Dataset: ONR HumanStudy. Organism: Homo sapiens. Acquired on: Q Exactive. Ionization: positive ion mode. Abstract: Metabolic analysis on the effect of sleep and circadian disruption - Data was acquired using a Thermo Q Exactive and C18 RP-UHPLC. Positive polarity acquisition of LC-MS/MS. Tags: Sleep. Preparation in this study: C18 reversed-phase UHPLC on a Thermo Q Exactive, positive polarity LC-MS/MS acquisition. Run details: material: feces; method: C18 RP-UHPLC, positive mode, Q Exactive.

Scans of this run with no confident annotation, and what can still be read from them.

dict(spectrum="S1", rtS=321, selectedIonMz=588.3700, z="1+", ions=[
    (447.346, 163, "C28H47O4+"),
    (227.127, 153, "C12H19O4+"),
    (143.107, 139, "C8H15O2+"),
    (133.086, 187, "C6H13O3+"),
    (125.096, 305),
    (111.081, 269, "C7H11O+"),
    (109.101, 164, "C8H13+"),
    (107.085, 219, "C8H11+"),
    (101.060, 215, "C5H9O2+"),
    (97.101, 163, "C7H13+"),
    (95.085, 229, "C7H11+"),
    (93.070, 999, "C7H9+"),
    (91.054, 256, "C7H7+"),
    (89.060, 325, "C4H9O2+"),
    (85.065, 142, "C5H9O+"),
    (83.086, 139, "C6H11+"),
    (83.049, 171, "C5H7O+"),
    (81.070, 301, "C6H9+"),
    (71.086, 166, "C5H11+"),
    (67.054, 163, "C5H7+"),
    (59.050, 790, "C3H7O+"),
    (55.055, 203, "C4H7+")
])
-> C30H54NO10+; most likely C30H50O10 as [M+NH4]+. No structure assigned. (p = 0.84)

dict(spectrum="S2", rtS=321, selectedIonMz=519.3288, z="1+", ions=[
    (519.330, 999, "precursor"),
    (447.349, 69),
    (317.208, 105),
    (223.131, 50),
    (133.102, 76, "C10H13+"),
    (133.086, 51, "C6H13O3+"),
    (125.096, 104),
    (121.101, 62, "C9H13+"),
    (119.086, 54, "C9H11+"),
    (111.080, 54, "C7H11O+"),
    (109.101, 79, "C8H13+"),
    (109.065, 51, "C7H9O+"),
    (107.086, 83, "C8H11+"),
    (99.080, 50, "C6H11O+"),
    (97.101, 62, "C7H13+"),
    (95.086, 110, "C7H11+"),
    (93.070, 74, "C7H9+"),
    (89.060, 138, "C4H9O2+"),
    (81.070, 92, "C6H9+"),
    (71.086, 71, "C5H11+"),
    (67.055, 58, "C5H7+"),
    (57.070, 63, "C4H9+")
])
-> Ion formula probably C25H52KO8+. This ion alone may not settle the call. (p = 0.68)

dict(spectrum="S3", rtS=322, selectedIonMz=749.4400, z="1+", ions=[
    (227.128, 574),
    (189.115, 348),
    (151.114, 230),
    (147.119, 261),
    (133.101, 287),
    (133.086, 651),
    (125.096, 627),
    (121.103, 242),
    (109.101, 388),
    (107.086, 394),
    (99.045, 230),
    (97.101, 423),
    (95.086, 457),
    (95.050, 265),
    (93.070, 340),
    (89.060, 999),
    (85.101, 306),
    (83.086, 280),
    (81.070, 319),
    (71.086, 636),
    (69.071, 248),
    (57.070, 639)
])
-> Fragments with one fitting formula: 133.101 C10H13+, 109.101 C8H13+, 107.086 C8H11+, 99.045 C5H7O2+, 97.101 C7H13+, 95.086 C7H11+, 95.050 C6H7O+, 93.070 C7H9+, 89.060 C4H9O2+, 85.101 C6H13+, 83.086 C6H11+, 81.070 C6H9+, 71.086 C5H11+, 69.071 C5H9+, 57.070 C4H9+.

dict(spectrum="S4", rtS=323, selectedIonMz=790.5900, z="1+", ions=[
    (448.351, 25),
    (447.347, 73),
    (221.137, 25),
    (184.073, 59),
    (177.112, 143, "C8H17O4+"),
    (134.089, 37),
    (133.086, 599, "C6H13O3+"),
    (131.071, 42, "C6H11O3+"),
    (117.091, 107, "C6H13O2+"),
    (113.132, 31),
    (111.117, 38),
    (99.117, 38),
    (97.101, 39),
    (90.063, 46),
    (89.060, 999, "C4H9O2+"),
    (87.044, 147, "C4H7O2+"),
    (85.101, 270, "C6H13+"),
    (83.086, 36),
    (73.065, 90, "C4H9O+"),
    (71.086, 397, "C5H11+"),
    (69.070, 55, "C5H9+"),
    (57.070, 389, "C4H9+")
])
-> C39H84NO14+; most likely C39H80O14 as [M+NH4]+. No structure assigned. Likely class: Organooxygen compounds. (p = 0.90).
Ranked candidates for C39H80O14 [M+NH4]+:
  CCCCCCCCCCCCCOCCOCCOCCOCCOCCOCCOCCOCCOCCOCCOCCOCCOCCO 0.26
  CC(C)CCCCCCCCCCOCCOCCOCCOCCOCCOCCOCCOCCOCCOCCOCCOCCOCCO 0.05
  something else 0.69

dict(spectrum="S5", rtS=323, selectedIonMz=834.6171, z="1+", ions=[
    (447.347, 63, "C28H47O4+"),
    (177.112, 147, "C8H17O4+"),
    (134.090, 36),
    (133.086, 532, "C6H13O3+"),
    (131.070, 40),
    (125.096, 34),
    (117.091, 108, "C6H13O2+"),
    (111.117, 35),
    (107.086, 28),
    (99.117, 30),
    (97.101, 48, "C7H13+"),
    (95.086, 28),
    (90.063, 48),
    (89.060, 999, "C4H9O2+"),
    (87.044, 156, "C4H7O2+"),
    (85.101, 246, "C6H13+"),
    (83.086, 46, "C6H11+"),
    (81.070, 30),
    (73.065, 97, "C4H9O+"),
    (71.086, 363, "C5H11+"),
    (69.070, 49, "C5H9+"),
    (57.070, 377, "C4H9+")
])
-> C41H88NO15+; most likely C41H84O15 as [M+NH4]+. No structure assigned. Likely class: Organooxygen compounds. (p = 0.83).
Ranked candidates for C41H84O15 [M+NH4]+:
  CCCCCCCCCCCCCOCCOCCOCCOCCOCCOCCOCCOCCOCCOCCOCCOCCOCCOCCO 0.28
  CC(C)CCCCCCCCCCOCCOCCOCCOCCOCCOCCOCCOCCOCCOCCOCCOCCOCCOCCO 0.06
  something else 0.66

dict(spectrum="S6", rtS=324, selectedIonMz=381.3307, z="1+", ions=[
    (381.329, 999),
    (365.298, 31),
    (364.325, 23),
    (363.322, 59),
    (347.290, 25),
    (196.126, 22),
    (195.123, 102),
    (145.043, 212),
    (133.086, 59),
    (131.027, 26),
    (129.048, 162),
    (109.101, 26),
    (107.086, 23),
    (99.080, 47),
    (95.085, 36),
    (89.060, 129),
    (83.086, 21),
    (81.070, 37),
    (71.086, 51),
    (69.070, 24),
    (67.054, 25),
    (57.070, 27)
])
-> Mass differences fit H2O to 363.322. Fragments with one fitting formula: 109.101 C8H13+, 107.086 C8H11+, 95.085 C7H11+, 89.060 C4H9O2+, 83.086 C6H11+, 81.070 C6H9+, 71.086 C5H11+, 69.070 C5H9+, 67.054 C5H7+, 57.070 C4H9+.

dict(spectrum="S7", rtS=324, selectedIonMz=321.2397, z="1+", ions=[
    (321.240, 999, "precursor"),
    (305.252, 95),
    (291.195, 153, "C16H28NaO3+"),
    (245.226, 71, "C18H29+"),
    (193.123, 580),
    (165.091, 94),
    (147.117, 75, "C11H15+"),
    (135.117, 76, "C10H15+"),
    (133.101, 77, "C10H13+"),
    (125.098, 59),
    (119.087, 73),
    (109.101, 121, "C8H13+"),
    (107.086, 118, "C8H11+"),
    (97.101, 143, "C7H13+"),
    (95.085, 130, "C7H11+"),
    (93.070, 67, "C7H9+"),
    (83.086, 144, "C6H11+"),
    (81.070, 136, "C6H9+"),
    (71.086, 125, "C5H11+"),
    (69.070, 118, "C5H9+"),
    (67.055, 79, "C5H7+"),
    (57.070, 120, "C4H9+")
])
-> Ion formula probably C18H34NaO3+. (p = 0.87).
Ranked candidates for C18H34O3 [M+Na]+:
  13-oxo-octadecanoic acid, CCCCCC(=O)CCCCCCCCCCCC(=O)O 0.05
  10-Oxooctadecanoic acid, CCCCCCCCC(=O)CCCCCCCCC(=O)O 0.04
  9-Oxooctadecanoic acid, CCCCCCCCCC(=O)CCCCCCCC(=O)O 0.03
  something else 0.88

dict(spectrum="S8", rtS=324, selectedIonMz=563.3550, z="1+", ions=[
    (563.354, 999, "precursor"),
    (375.252, 53),
    (319.224, 129),
    (227.131, 48),
    (147.119, 38),
    (133.065, 56, "C9H9O+"),
    (125.096, 89),
    (123.082, 41),
    (121.101, 58, "C9H13+"),
    (119.087, 48),
    (109.101, 64, "C8H13+"),
    (109.066, 41, "C7H9O+"),
    (107.086, 78, "C8H11+"),
    (99.044, 47, "C5H7O2+"),
    (97.101, 57, "C7H13+"),
    (95.086, 111, "C7H11+"),
    (93.070, 61, "C7H9+"),
    (89.060, 69),
    (81.070, 101, "C6H9+"),
    (67.054, 50, "C5H7+"),
    (59.050, 59, "C3H7O+"),
    (55.055, 38, "C4H7+")
])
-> Ion formula probably C30H52NaO8+.
